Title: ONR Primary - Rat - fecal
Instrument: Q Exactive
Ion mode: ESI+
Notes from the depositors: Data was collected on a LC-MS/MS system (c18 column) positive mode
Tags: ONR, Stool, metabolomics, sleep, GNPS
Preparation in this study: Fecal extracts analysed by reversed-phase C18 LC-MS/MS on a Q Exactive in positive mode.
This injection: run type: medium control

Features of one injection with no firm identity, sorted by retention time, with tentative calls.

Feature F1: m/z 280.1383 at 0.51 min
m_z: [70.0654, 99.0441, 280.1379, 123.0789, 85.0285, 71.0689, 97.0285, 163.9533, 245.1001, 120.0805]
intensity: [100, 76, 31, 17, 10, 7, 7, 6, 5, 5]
ann: ["C4H8N+", "C5H7O2+ (loss of C6H15NO5)", "C11H22NO7+ precursor", null, "C4H5O2+ (loss of C7H17NO5)", null, "C5H5O2+ (loss of C6H17NO5)", null, null, "C8H10N+ (loss of C3H12O7)"]
Interpretation: Ion C11H22NO7+, likely [M+H]+ of C11H21NO7; structure open. This scan alone may not settle the call. (p = 0.76).
Structure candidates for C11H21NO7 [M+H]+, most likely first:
- 0.07 CC(C)C(NCC(=O)C(O)C(O)C(O)CO)C(=O)O
- 0.06 N-(1-Deoxy-1-fructosyl)valine, CC(C)C(NCC1(O)OC(CO)C(O)C1O)C(=O)O
- 0.06 N-(1-deoxy-fructopyranos-1-yl)-valine betaine, CC(C)C(NCC1(O)OCC(O)C(O)C1O)C(=O)O
- 0.81 none of these

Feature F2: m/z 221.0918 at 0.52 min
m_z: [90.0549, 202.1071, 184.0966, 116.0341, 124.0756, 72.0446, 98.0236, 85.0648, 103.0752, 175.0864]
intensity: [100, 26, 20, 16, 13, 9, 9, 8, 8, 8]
ann: ["C3H8NO2+ (loss of C8H5NO)", null, null, "C4H6NO3+ (loss of C7H7N)", "C7H10NO+ (loss of C4H3NO2)", "C3H6NO+ (loss of C8H7NO2)", "C4H4NO2+ (loss of C7H9NO)", "C5H9O+ (loss of C6H4N2O2)", null, "C10H11N2O+ (loss of CH2O2)"]
Interpretation: Ion formula probably C11H13N2O3+. (p = 0.69).
Structure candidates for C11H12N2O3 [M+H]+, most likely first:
- 0.15 Oxindolylalanine, NC(CC1C(=O)Nc2ccccc21)C(=O)O
- 0.85 none of these

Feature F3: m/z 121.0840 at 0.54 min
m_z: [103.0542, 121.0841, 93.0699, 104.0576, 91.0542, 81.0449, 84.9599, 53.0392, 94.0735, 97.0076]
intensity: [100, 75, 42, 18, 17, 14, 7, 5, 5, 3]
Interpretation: The ion is C8H10N+. The selected precursor is its M+1 isotope peak. (p = 0.98)

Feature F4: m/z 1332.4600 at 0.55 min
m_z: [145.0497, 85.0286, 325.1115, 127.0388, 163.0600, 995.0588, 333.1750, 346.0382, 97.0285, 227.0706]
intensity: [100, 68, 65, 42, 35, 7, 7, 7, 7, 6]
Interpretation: Low-mass fragments fit 97.0285 C5H5O2+, 85.0286 C4H5O2+.

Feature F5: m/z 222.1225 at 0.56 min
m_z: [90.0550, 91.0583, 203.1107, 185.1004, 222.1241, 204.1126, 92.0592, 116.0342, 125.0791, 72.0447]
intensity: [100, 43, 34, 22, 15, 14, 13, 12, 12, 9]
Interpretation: Ion C11H16N3O2+, likely [M+H]+ of C11H15N3O2; structure open.

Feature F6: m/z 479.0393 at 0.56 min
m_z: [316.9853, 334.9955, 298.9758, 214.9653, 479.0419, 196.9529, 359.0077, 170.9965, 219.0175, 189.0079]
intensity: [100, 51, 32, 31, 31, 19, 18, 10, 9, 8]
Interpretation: Mass differences fit C6H10O5 to 316.9853, C6H12O6 to 298.9758.

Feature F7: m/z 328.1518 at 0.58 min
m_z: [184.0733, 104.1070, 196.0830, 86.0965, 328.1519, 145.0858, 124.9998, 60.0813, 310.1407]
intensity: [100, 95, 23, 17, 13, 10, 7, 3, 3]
ann: ["C5H15NO4P+ (loss of C7H12O3)", "C5H14NO+", null, "C5H12N+", "C12H27NO7P+ precursor", "C7H13O3+ (loss of C5H14NO4P)", "C2H6O4P+", null, null]
Interpretation: Tentatively the lipid LPC 4:0 (C12H26NO7P, [M+H]+). (p = 0.61)

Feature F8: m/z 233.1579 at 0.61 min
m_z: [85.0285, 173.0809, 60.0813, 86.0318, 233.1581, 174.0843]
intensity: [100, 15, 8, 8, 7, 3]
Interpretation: The ion is C11H22NO4+. Likely class: Fatty Acyls. The selected precursor is its M+1 isotope peak. (p = 0.98)

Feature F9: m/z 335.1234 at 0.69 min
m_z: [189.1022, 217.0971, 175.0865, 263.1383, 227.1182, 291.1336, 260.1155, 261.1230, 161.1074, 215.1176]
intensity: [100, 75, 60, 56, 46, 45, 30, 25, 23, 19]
ann: ["C11H13N2O+ (loss of C5H6O5)", "C12H13N2O2+ (loss of C4H6O4)", "C10H11N2O+ (loss of C6H8O5)", "C14H19N2O3+ (loss of C2O3)", "C14H15N2O+ (loss of C2H4O5)", "C15H19N2O4+ (loss of CO2)", "C14H16N2O3+•", "C14H17N2O3+ (loss of C2H2O3)", "C10H13N2+ (loss of C6H6O6)", "C13H15N2O+ (loss of C3H4O5)"]
Interpretation: Ion formula probably C16H19N2O6+. (p = 0.83)

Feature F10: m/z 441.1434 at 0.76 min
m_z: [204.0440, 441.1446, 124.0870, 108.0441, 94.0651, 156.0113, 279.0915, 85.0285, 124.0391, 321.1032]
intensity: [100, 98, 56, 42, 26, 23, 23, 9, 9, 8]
ann: [null, "C18H25N4O7S+ precursor", "C6H10N3+", "C6H6NO+", "C6H8N+", "C6H6NO2S+", "C12H15N4O2S+ (loss of C6H10O5)", "C4H5O2+", "C6H6NO2+", null]
Interpretation: [M+H]+ of C18H24N4O7S, probably Cc1cc(C)nc(NS(=O)(=O)c2ccc(NC3OC(CO)C(O)C(O)C3O)cc2)n1. Likely class: Benzene and substituted derivatives. (p = 0.71).
Structure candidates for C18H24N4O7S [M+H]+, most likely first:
- 0.71 Cc1cc(C)nc(NS(=O)(=O)c2ccc(NC3OC(CO)C(O)C(O)C3O)cc2)n1
- 0.29 none of these

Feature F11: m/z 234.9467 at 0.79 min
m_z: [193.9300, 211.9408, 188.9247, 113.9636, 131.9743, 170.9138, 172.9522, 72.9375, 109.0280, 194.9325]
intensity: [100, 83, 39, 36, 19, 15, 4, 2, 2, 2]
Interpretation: Reads as inorganic or metal-containing ion. (p = 0.80)

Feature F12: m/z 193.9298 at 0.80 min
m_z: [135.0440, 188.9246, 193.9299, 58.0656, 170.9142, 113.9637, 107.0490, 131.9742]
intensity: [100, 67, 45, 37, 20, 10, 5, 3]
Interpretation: Mass differences fit HPO3 to 113.9637.

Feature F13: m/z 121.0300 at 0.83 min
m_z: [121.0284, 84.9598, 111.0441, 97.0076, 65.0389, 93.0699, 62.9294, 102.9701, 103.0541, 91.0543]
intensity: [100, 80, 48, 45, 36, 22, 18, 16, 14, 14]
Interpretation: Ion formula probably C7H5O2+. Much of the strong signal is not assigned to this ion.

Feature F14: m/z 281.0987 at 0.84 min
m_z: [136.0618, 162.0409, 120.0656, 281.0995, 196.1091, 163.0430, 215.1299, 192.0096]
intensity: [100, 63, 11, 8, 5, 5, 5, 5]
ann: ["C5H6N5+ (loss of C5H7NO4)", "C6H4N5O+ (loss of C4H9NO3)", "C4H10NO3+ (loss of C6H3N5O)", "C10H13N6O4+ precursor", null, null, null, null]
Interpretation: Tentatively 3-hydroxy-2-(7H-purin-6-ylcarbamoylamino)butanoic acid, CC(O)C(NC(=O)Nc1ncnc2nc[nH]c12)C(=O)O (C10H12N6O4, [M+H]+). (p = 0.66).
Structure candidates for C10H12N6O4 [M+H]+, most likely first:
- 0.66 3-hydroxy-2-(7H-purin-6-ylcarbamoylamino)butanoic acid, CC(O)C(NC(=O)Nc1ncnc2nc[nH]c12)C(=O)O
- 0.34 none of these

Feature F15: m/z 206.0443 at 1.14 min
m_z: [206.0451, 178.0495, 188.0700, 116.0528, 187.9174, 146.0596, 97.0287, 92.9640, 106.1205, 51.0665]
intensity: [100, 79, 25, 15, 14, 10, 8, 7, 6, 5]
ann: ["C10H8NO4+ precursor", "C9H8NO3+ (loss of CO)", null, null, null, null, "C5H5O2+ (loss of C5H3NO2)", null, null, null]
Interpretation: Ion C10H8NO4+, likely [M+H]+ of C10H7NO4; structure open. (p = 0.86).
Structure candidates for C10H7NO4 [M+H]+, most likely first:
- 0.48 xanthurenic acid, O=C(O)c1cc(O)c2cccc(O)c2n1
- 0.03 7-acetylfuro[3,2-c]pyridine-4-carboxylic acid, CC(=O)c1cnc(C(=O)O)c2ccoc12
- 0.49 none of these
